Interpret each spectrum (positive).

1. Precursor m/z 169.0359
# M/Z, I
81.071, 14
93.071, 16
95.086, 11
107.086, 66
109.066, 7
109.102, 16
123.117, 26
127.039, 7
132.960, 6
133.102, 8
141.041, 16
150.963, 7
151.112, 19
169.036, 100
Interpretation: Tentative composition C5H5N4O3+. This spectrum alone may not be enough to confirm it. Much of the strong signal is not assigned to this ion. RT 3.0 min.

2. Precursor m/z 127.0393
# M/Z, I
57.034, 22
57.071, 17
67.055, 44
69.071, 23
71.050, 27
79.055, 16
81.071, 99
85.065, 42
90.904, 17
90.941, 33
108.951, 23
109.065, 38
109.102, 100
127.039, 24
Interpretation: Tentative composition C6H7O3+. Much of the strong signal is not assigned to this ion. RT 4.3 min.

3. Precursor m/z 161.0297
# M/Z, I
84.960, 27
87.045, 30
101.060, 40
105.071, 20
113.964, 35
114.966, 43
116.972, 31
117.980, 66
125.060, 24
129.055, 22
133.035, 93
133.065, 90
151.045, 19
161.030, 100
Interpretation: Mass differences fit CO to 133.035. RT 4.7 min.

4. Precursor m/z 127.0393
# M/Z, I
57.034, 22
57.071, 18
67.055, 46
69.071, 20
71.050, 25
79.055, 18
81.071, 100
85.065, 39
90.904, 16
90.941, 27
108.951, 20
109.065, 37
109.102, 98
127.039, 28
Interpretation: Tentative composition C6H7O3+. Much of the strong signal is not assigned to this ion. RT 5.0 min.

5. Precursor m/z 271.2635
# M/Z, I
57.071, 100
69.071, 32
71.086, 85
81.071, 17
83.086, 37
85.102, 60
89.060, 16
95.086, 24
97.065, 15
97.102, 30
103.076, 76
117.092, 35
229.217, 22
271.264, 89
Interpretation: Mass differences fit C3H6 to 229.217. By mass alone: 117.092 C6H13O2+, 103.076 C5H11O2+, 97.102 C7H13+, 89.060 C4H9O2+, 85.102 C6H13+, 83.086 C6H11+, 71.086 C5H11+, 69.071 C5H9+, 57.071 C4H9+. RT 5.2 min.

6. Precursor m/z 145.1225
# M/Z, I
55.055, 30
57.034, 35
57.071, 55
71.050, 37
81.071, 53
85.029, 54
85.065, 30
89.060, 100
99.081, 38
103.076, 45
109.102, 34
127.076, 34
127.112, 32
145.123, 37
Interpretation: Mass differences fit 2 H2O to 109.102, C3H6 to 103.076, C2H6O to 99.081, C4H8 to 89.060. By mass alone: 103.076 C5H11O2+, 99.081 C6H11O+, 89.060 C4H9O2+, 85.065 C5H9O+, 71.050 C4H7O+, 57.071 C4H9+, 57.034 C3H5O+, 55.055 C4H7+. RT 5.3 min.

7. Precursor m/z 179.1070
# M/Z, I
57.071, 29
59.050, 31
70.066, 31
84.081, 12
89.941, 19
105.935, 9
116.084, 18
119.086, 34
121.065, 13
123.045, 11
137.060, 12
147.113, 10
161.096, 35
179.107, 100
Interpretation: Mass differences fit H2O to 161.096, C3H6 to 137.060, C4H8 to 123.045, C2H4O2 to 119.086. By mass alone: 123.045 C7H7O2+, 121.065 C8H9O+, 119.086 C9H11+, 84.081 C5H10N+, 70.066 C4H8N+, 59.050 C3H7O+, 57.071 C4H9+. RT 5.7 min.

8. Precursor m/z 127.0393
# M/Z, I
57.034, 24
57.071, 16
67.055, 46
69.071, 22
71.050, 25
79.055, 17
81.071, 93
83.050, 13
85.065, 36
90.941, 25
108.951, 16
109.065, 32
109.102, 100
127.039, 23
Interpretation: Tentative composition C6H7O3+. Much of the strong signal is not assigned to this ion. RT 5.7 min.

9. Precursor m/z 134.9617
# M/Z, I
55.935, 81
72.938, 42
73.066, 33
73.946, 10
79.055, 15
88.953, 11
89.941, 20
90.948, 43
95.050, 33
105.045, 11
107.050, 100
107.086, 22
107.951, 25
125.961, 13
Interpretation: Probably not a sample metabolite as such: iron adduct ion, FeCH5NO3+. RT 6.2 min.

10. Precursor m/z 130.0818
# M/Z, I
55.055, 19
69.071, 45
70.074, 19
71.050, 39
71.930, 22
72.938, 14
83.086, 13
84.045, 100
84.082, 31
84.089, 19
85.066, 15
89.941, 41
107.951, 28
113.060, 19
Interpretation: By mass alone: 83.086 C6H11+, 69.071 C5H9+. RT 6.3 min.

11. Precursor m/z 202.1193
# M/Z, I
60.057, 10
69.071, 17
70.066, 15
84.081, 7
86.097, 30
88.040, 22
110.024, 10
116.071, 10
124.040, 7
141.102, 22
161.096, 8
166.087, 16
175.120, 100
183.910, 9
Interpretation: By mass alone: 116.071 C5H10NO2+, 88.040 C3H6NO2+, 86.097 C5H12N+, 84.081 C5H10N+, 70.066 C4H8N+, 69.071 C5H9+. RT 6.3 min.

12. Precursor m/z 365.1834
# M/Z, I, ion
70.066, 46, C4H8N+
84.082, 42, C5H10N+
116.071, 13, C5H10NO2+
214.134, 56, C13H16N3+ (C4H9NO5 lost)
242.129, 21, C14H16N3O+ (C3H9NO4 lost)
260.140, 28, C14H18N3O2+ (C3H7NO3 lost)
275.151, 18, C14H19N4O2+ (C3H6O3 lost)
284.140, 28, C16H18N3O2+ (CH7NO3 lost)
287.151, 41, C15H19N4O2+ (C2H6O3 lost)
302.150, 25, C16H20N3O3+ (CH5NO2 lost)
305.161, 100, C15H21N4O3+ (C2H4O2 lost)
329.163, 30, C17H21N4O3+ (2 H2O lost)
347.172, 34, C17H23N4O4+ (H2O lost)
365.182, 17, precursor
Interpretation: Likely formula C17H24N4O5 ([M+H]+, ion C17H25N4O5+). RT 6.3 min.

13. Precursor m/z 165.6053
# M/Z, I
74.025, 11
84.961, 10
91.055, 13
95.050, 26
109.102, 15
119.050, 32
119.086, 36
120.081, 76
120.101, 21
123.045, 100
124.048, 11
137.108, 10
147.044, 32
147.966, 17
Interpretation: Unknown. RT 6.3 min.

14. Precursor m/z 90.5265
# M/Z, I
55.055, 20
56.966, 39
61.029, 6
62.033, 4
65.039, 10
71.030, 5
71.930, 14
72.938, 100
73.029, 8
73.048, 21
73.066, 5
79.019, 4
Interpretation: No confident match or formula. RT 6.5 min.

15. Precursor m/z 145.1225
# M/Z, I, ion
57.034, 38, C3H5O+ (C5H12O lost)
57.071, 44, C4H9+ (C4H8O2 lost)
71.050, 40, C4H7O+ (C4H10O lost)
81.071, 56, C6H9+ (C2H8O2 lost)
85.029, 100, 
85.066, 31, C5H9O+ (C3H8O lost)
89.060, 76, 
99.045, 41, 
99.081, 39, C6H11O+ (C2H6O lost)
103.076, 39, C5H11O2+ (C3H6 lost)
121.967, 67, 
127.076, 34, 
127.112, 30, C8H15O+ (H2O lost)
145.123, 28, precursor
Interpretation: Likely formula C8H16O2 ([M+H]+, ion C8H17O2+). RT 6.6 min.
Candidates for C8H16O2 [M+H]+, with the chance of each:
- octanoate, CCCCCCCC(=O)O 25%
- 5-Methylheptanoic acid, CCC(C)CCCC(=O)O 5%
- other 70%

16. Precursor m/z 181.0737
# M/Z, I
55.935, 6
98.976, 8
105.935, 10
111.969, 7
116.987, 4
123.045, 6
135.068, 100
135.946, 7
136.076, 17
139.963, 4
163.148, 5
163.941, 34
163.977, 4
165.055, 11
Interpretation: Mass differences fit CH2O2 to 135.068. By mass alone: 123.045 C7H7O2+. RT 6.8 min.

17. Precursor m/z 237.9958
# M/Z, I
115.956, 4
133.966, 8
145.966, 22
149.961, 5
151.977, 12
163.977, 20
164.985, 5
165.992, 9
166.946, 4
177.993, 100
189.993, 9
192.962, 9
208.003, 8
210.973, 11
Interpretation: Reads as inorganic or metal-containing ion. RT 6.8 min.

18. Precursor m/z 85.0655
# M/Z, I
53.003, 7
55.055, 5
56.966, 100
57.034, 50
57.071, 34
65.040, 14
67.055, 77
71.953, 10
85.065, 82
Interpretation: Mass differences fit H2O to 67.055, CO to 57.071, C2H4 to 57.034. By mass alone: 67.055 C5H7+, 57.071 C4H9+, 57.034 C3H5O+, 55.055 C4H7+. RT 6.9 min.

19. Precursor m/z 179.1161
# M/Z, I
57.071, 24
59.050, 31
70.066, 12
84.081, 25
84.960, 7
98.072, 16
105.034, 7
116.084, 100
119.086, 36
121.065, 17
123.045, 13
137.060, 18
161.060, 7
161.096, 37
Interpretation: By mass alone: 84.081 C5H10N+, 70.066 C4H8N+, 59.050 C3H7O+, 57.071 C4H9+. RT 6.9 min.

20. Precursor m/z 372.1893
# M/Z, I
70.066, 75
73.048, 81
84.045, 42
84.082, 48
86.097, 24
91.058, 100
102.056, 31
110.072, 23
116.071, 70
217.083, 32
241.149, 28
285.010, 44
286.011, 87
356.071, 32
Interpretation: By mass alone: 116.071 C5H10NO2+, 110.072 C5H8N3+, 102.056 C4H8NO2+, 86.097 C5H12N+, 84.082 C5H10N+, 84.045 C4H6NO+, 70.066 C4H8N+. RT 7.2 min.

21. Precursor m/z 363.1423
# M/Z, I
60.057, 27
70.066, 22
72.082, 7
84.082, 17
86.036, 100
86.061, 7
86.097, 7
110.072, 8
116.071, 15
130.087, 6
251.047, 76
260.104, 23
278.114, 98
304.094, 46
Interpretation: By mass alone: 130.087 C6H12NO2+, 116.071 C5H10NO2+, 110.072 C5H8N3+, 86.097 C5H12N+, 86.061 C4H8NO+, 84.082 C5H10N+, 72.082 C4H10N+, 70.066 C4H8N+. RT 7.2 min.

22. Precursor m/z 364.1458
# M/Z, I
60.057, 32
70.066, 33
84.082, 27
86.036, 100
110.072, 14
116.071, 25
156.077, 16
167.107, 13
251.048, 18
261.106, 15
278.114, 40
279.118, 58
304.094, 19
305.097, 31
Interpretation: By mass alone: 156.077 C6H10N3O2+, 116.071 C5H10NO2+, 110.072 C5H8N3+, 84.082 C5H10N+, 70.066 C4H8N+. RT 7.3 min.

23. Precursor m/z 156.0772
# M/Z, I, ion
55.055, 8, C4H7+ (C2H3N3O2 lost)
67.055, 13, C5H7+ (CH3N3O2 lost)
69.071, 14, C5H9+ (CHN3O2 lost)
81.071, 22, 
93.071, 12, 
95.086, 15, 
97.065, 14, 
97.102, 9, 
109.102, 8, 
110.072, 100, C5H8N3+ (CH2O2 lost)
110.105, 7, 
111.081, 14, 
139.112, 7, 
156.077, 27, precursor
Interpretation: [M+H]+ of C6H9N3O2; a weak lead is histidine, NC(Cc1c[nH]cn1)C(=O)O or something close to it. RT 7.3 min.
Candidates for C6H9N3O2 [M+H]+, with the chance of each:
- histidine, NC(Cc1c[nH]cn1)C(=O)O 23%
- other 77%

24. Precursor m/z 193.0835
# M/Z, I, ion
84.081, 6, 
126.063, 5, 
133.071, 3, 
138.063, 4, 
138.101, 15, 
139.071, 5, 
140.060, 100, 
141.063, 2, 
147.078, 9, C8H12NaO+ (CH2O2 lost)
152.060, 3, 
161.066, 47, 
164.985, 2, 
191.118, 3, 
Interpretation: Likely formula C9H14O3 ([M+Na]+, ion C9H14NaO3+). This ion alone may not settle the call. RT 7.5 min.

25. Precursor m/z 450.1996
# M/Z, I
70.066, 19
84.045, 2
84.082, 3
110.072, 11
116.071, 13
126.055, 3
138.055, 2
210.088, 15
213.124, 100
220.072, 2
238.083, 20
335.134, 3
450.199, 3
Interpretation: By mass alone: 116.071 C5H10NO2+, 110.072 C5H8N3+, 70.066 C4H8N+. Ranked ion formulas (unconfirmed): C20H28N5O7+, score 0.08. RT 7.5 min.

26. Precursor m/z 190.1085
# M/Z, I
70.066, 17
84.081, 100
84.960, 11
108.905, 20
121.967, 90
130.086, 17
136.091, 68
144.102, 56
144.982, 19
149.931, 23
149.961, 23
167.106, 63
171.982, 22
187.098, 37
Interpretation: By mass alone: 84.081 C5H10N+, 70.066 C4H8N+. RT 7.5 min.

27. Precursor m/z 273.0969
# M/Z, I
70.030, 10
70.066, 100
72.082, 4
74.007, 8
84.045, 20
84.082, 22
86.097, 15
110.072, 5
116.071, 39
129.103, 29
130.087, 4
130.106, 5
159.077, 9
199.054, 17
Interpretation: By mass alone: 116.071 C5H10NO2+, 86.097 C5H12N+, 84.082 C5H10N+, 84.045 C4H6NO+, 70.066 C4H8N+, 70.030 C3H4NO+. RT 7.6 min.

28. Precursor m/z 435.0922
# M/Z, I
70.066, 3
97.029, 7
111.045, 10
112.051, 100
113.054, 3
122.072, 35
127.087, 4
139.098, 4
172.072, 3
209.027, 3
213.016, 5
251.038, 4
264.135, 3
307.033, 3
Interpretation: By mass alone: 122.072 C6H8N3+, 112.051 C4H6N3O+, 111.045 C6H7O2+, 97.029 C5H5O2+. RT 7.6 min.

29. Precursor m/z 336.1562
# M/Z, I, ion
70.066, 46, C4H8N+
72.082, 13, C4H10N+
84.045, 12, C4H6NO+
84.082, 46, C5H10N+
86.097, 17, C5H12N+
110.072, 15, C5H8N3+
116.071, 27, C5H10NO2+
130.087, 12, C6H12NO2+
246.124, 14, C13H16N3O2+ (C3H6O3 lost)
258.125, 21, C14H16N3O2+ (C2H6O3 lost)
276.135, 100, C14H18N3O3+ (C2H4O2 lost)
300.135, 26, C16H18N3O3+ (2 H2O lost)
318.146, 38, C16H20N3O4+ (H2O lost)
336.152, 12, 
Interpretation: Tentative composition C16H22N3O5+. This spectrum alone may not be enough to confirm it. RT 7.6 min.

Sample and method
Species: Mus musculus
MS platform: Q-Exactive
Study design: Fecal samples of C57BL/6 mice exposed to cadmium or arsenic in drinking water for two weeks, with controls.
Medium: drinking water
Method: nanoLC Q-Exactive positive DDA
Material: feces
Strain: C57BL/6
Time: 2 weeks exposure
Study: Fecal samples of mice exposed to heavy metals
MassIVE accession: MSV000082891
